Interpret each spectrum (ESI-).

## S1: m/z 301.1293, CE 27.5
57.0344 44 C3H5O-
69.0346 127 C4H5O-
71.0502 30
73.0295 23
107.0139 31
111.0817 32
139.1129 168 C9H15O- (loss of C5H6O6)
151.0037 74
178.9987 23
183.1026 999 C10H15O3- (loss of C4H6O4)
184.1058 46
256.0324 34
257.0458 23
272.0286 66
301.1290 119 C14H21O7- precursor
ID: Tentative composition C14H21O7-.

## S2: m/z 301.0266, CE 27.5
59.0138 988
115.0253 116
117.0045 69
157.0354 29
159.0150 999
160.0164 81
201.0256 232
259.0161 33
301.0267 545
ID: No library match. Ranked ion formulas (unconfirmed): C7H14N2O7PS-, score 0.19. By mass alone: 59.0138 C2H3O2-.

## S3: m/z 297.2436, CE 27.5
59.0138 17 C2H3O2-
73.0294 23 C3H5O2-
80.0565 5
125.0974 8 C8H13O- (loss of C10H20O2)
141.1284 8 C9H17O- (loss of C9H16O2)
153.1293 5 C10H17O- (loss of C8H16O2)
155.1075 25 C9H15O2- (loss of C9H18O)
171.1028 42 C9H15O3- (loss of C9H18)
183.0122 57
184.0184 7
253.2530 8
279.2330 77 C18H31O2- (loss of H2O)
280.2365 10
297.2435 999 C18H33O3- precursor
ID: Tentatively FA 18:1+1O, CCCCCCCCC1OC1CCCCCCCC(=O)O (C18H34O3, [M-H]-).
Structure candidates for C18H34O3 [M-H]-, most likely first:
- FA 18:1+1O, CCCCCCCCC1OC1CCCCCCCC(=O)O 0.62
- 8-(4-heptyloxetan-2-yl)octanoic acid, CCCCCCCC1CC(CCCCCCCC(=O)O)O1 0.08
- not listed 0.30

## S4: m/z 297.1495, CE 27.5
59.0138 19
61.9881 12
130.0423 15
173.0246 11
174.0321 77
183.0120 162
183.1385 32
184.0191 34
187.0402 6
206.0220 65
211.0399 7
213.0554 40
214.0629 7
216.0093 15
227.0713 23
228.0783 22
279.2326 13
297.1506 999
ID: Ion formula C19H21O3-; adduct and structure open.

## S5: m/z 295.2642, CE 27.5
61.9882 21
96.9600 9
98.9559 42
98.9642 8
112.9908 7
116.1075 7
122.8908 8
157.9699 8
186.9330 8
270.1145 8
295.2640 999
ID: Tentative composition C19H35O2-.

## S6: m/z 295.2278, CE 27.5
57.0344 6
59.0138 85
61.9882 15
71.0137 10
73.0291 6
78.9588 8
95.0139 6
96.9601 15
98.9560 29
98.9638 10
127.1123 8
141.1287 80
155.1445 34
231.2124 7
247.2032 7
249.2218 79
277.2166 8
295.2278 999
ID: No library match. No formula scored well. Precursor loses CH2O2 to 249.2218. By mass alone: 155.1445 C10H19O-, 141.1287 C9H17O-, 95.0139 C5H3O2-, 73.0291 C3H5O2-, 71.0137 C3H3O2-, 59.0138 C2H3O2-, 57.0344 C3H5O-.

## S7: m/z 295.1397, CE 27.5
59.0138 999 C2H3O2-
235.1184 40 C10H19O6- (loss of C2H4O2)
ID: C12H23O8-; most likely C10H20O6 as [M+CH3COO]-. No structure assigned.

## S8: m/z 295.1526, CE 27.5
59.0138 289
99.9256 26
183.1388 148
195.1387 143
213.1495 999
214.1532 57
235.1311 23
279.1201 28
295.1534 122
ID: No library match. No formula scored well. By mass alone: 59.0138 C2H3O2-.

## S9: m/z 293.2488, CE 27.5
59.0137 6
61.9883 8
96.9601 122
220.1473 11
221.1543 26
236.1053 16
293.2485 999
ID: Tentative composition C19H33O2-.

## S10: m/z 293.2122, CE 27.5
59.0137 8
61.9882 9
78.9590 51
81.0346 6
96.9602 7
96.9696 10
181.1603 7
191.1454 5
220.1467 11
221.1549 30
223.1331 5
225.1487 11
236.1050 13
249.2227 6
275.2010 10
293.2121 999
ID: Ion formula C18H29O3-; adduct and structure open.

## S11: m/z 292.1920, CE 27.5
59.0139 30
156.1394 999 C9H18NO- (*NC(=O)CCCCCCCC)
157.1427 41
200.1290 45 C10H18NO3- (loss of C7H8)
220.1474 25
221.1549 62 C14H21O2- (loss of C3H5NO)
236.1052 50
ID: Likely Nonivamide, CCCCCCCCC(=O)NCc1ccc(O)c(OC)c1 (C17H27NO3, [M-H]-). Likely class: Phenols.
Structure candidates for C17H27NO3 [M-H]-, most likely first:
- Nonivamide, CCCCCCCCC(=O)NCc1ccc(O)c(OC)c1 0.74
- Nordihydrocapsaicin, COc1cc(CNC(=O)CCCCCC(C)C)ccc1O 0.16
- not listed 0.10

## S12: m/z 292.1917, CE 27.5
59.0138 43 C2H3O2-
156.1393 999 C9H18NO- (*NC(=O)CCCCCCCC)
157.1431 43
200.1291 51 C10H18NO3- (loss of C7H8)
220.1469 41
221.1548 67 C14H21O2- (loss of C3H5NO)
236.1053 65
ID: Likely Nonivamide, CCCCCCCCC(=O)NCc1ccc(O)c(OC)c1 (C17H27NO3, [M-H]-). Likely class: Phenols.
Structure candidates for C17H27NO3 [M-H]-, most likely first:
- Nonivamide, CCCCCCCCC(=O)NCc1ccc(O)c(OC)c1 0.74
- Nordihydrocapsaicin, COc1cc(CNC(=O)CCCCCC(C)C)ccc1O 0.16
- not listed 0.10

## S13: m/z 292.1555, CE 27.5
68.0253 12
69.9270 8
93.0347 10
121.0296 95 C7H5O2- (loss of C9H17NO2)
151.0275 335 C7H5NO3-•
152.0309 13
159.0816 10
183.0172 191
184.0208 8
190.0508 40 C10H8NO3- (loss of C6H14O)
191.0587 35 C10H9NO3-•
220.1469 7
221.1543 16 C14H21O2- (loss of C2HNO2)
236.1051 10
292.1554 999 C16H22NO4- precursor
ID: Tentative composition C16H22NO4-.

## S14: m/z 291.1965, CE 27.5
61.9882 24
73.0294 517 C3H5O2-
291.1964 999 C18H27O3- precursor
ID: C18H27O3-; most likely C18H28O3 as [M-H]-. No structure assigned.

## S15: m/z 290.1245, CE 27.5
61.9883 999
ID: Tentative composition C12H20NO7-.

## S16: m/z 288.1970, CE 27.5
57.0345 211 C3H5O-
67.0553 224 C5H7-
72.0455 273 C3H6NO-
84.0455 51 C4H6NO-
98.0612 54 C5H8NO- (loss of C13H18O)
107.0867 250 C8H11- (loss of C10H15NO2)
108.0456 181 C6H6NO- (loss of C12H20O)
110.0614 54 C6H8NO- (loss of C12H18O)
112.0769 70 C6H10NO- (loss of C12H16O)
114.0561 999 C5H8NO2- (loss of C13H18)
124.0768 189 C7H10NO- (loss of C11H16O)
130.0875 268 C6H12NO2- (loss of C12H14)
142.0872 100 C7H12NO2- (loss of C11H14)
156.1030 500 C8H14NO2- (loss of C10H12)
173.1335 603 C13H17- (loss of C5H9NO2)
182.1186 974 C10H16NO2- (loss of C8H10)
272.1667 91 C17H22NO2- (loss of CH4)
288.1970 413 C18H26NO2- precursor
ID: [M-H]- of C18H27NO2; a weak lead is Hydroxy-gamma-sanshool, CC=CC=CC=CCCC=CC=CC(=O)NCC(C)(C)O or something close to it.
Structure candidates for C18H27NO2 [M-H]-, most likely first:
- Hydroxy-gamma-sanshool, CC=CC=CC=CCCC=CC=CC(=O)NCC(C)(C)O 0.62
- not listed 0.38

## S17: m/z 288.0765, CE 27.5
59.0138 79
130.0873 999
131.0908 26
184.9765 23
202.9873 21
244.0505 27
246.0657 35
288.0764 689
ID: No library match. Ranked ion formulas (unconfirmed): C8H18NO8S-, score 0.63; C8H20NO6P2-, score 0.08. Assuming C8H18NO8S-: assigned ions: 130.0873 C6H12NO2-, 59.0138 C2H3O2-.

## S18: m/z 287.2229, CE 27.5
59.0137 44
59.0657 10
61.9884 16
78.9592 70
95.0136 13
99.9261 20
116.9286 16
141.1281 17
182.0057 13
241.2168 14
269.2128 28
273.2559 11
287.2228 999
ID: Ion formula C16H31O4-; adduct and structure open.

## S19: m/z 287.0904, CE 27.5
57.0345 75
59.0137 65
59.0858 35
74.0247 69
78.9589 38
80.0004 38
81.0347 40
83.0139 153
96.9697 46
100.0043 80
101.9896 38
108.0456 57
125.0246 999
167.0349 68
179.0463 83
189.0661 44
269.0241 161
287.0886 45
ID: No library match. Ranked ion formulas (unconfirmed): C9H20O8P-, score 0.74. Assuming C9H20O8P-: peaks explained: 167.0349 C8H7O4-, 125.0246 C6H5O3-, 96.9697 H2O4P-, 83.0139 C4H3O2-, 81.0347 C5H5O-, 59.0137 C2H3O2-, 57.0345 C3H5O-.

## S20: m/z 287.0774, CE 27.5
57.0345 86 C3H5O-
81.0346 42 C5H5O-
83.0139 173 C4H3O2-
125.0245 999 C6H5O3- (loss of C6H10O5)
126.0278 25
149.0246 39
167.0350 55 C8H7O4- (loss of C4H8O4)
ID: [M-H]- of C12H16O8; a weak lead is 2-(2,4-dihydroxyphenoxy)-6-(hydroxymethyl)oxane-3,4,5-triol, OCC1OC(Oc2ccc(O)cc2O)C(O)C(O)C1O or something close to it.
Structure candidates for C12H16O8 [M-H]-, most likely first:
- 2-(2,4-dihydroxyphenoxy)-6-(hydroxymethyl)oxane-3,4,5-triol, OCC1OC(Oc2ccc(O)cc2O)C(O)C(O)C1O 0.34
- 2-(2,5-dihydroxyphenoxy)-6-(hydroxymethyl)oxane-3,4,5-triol, OCC1OC(Oc2cc(O)ccc2O)C(O)C(O)C1O 0.34
- not listed 0.32

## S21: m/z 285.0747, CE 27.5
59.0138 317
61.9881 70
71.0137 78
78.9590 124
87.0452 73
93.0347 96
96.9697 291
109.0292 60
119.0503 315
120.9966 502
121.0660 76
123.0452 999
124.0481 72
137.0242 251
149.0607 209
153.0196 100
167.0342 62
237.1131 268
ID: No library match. No formula scored well. By mass alone: 123.0452 C7H7O2-, 121.0660 C8H9O-, 93.0347 C6H5O-, 87.0452 C4H7O2-, 71.0137 C3H3O2-, 59.0138 C2H3O2-.

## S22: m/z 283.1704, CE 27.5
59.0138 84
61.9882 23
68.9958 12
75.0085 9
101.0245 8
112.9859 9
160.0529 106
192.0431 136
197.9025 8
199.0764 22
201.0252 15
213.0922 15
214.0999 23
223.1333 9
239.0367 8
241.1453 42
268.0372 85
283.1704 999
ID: Tentative composition C19H23O2-.

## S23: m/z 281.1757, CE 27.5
59.0138 125 C2H3O2-
61.9883 33
95.0501 53 C6H7O- (loss of C10H18O3)
113.0610 86 C6H9O2- (loss of C10H16O2)
116.9286 68
137.0973 21
183.1389 35
185.1182 999 C10H17O3- (loss of C6H8O)
186.1216 39
217.8707 46
239.1282 54
281.1759 44 C16H25O4- precursor
ID: C16H25O4-; most likely C16H26O4 as [M-H]-. No structure assigned.

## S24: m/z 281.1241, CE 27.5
59.0138 999 C2H3O2-
221.1023 40
ID: C11H21O8-; most likely C9H18O6 as [M+CH3COO]-. No structure assigned.
Structure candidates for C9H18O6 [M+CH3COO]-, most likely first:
- 2-(hydroxymethyl)-6-propan-2-yloxyoxane-3,4,5-triol, CC(C)OC1OC(CO)C(O)C(O)C1O 0.11
- 2,5-bis(hydroxymethyl)-2-propan-2-yloxyoxolane-3,4-diol, CC(C)OC1(CO)OC(CO)C(O)C1O 0.04
- not listed 0.85

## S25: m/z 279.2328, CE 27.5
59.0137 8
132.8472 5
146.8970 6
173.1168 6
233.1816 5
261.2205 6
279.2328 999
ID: A weak lead: FA 18:2, C18H32O2, [M-H]-.

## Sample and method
Study organism: Zanthoxylum armatum
MS platform: Q Exactive
Data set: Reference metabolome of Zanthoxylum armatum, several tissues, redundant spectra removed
